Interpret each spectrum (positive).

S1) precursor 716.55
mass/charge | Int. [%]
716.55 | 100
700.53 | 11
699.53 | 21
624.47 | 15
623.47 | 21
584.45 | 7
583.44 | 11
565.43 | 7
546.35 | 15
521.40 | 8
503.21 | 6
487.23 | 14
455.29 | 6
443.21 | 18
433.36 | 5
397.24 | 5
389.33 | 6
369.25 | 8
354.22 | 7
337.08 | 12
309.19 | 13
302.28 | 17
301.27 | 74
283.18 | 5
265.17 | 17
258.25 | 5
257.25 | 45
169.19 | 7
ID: Best ion formula, uncertain: C36H78NO12+. The call may need more than this one scan. Elutes at 8.2 min.

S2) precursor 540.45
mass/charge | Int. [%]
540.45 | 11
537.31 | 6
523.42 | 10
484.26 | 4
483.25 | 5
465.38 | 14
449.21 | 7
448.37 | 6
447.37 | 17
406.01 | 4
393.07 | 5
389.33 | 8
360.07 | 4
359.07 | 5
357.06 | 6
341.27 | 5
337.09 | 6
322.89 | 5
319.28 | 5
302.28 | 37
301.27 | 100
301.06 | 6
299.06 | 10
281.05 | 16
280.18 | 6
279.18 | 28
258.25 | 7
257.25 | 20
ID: Best ion formula, uncertain: C28H62NO8+. Elutes at 8.3 min.

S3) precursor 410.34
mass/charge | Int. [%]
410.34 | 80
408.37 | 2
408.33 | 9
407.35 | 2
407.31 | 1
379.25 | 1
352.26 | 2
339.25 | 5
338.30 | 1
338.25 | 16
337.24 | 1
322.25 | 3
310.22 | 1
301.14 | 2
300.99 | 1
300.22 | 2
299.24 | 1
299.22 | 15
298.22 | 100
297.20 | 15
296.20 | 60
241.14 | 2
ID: Best ion formula, uncertain: C28H44NO+. Elutes at 10.8 min.

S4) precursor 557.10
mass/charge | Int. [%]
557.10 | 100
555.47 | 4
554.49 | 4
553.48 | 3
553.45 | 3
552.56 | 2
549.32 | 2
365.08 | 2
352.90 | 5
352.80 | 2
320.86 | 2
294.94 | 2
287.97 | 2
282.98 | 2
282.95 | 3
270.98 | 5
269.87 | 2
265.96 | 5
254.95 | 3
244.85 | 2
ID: Reads as inorganic or metal-containing ion. Elutes at 11.1 min.

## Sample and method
Species: Fungus (unidentified, possibly Aspergillus)
Setting: brine lake
Accession: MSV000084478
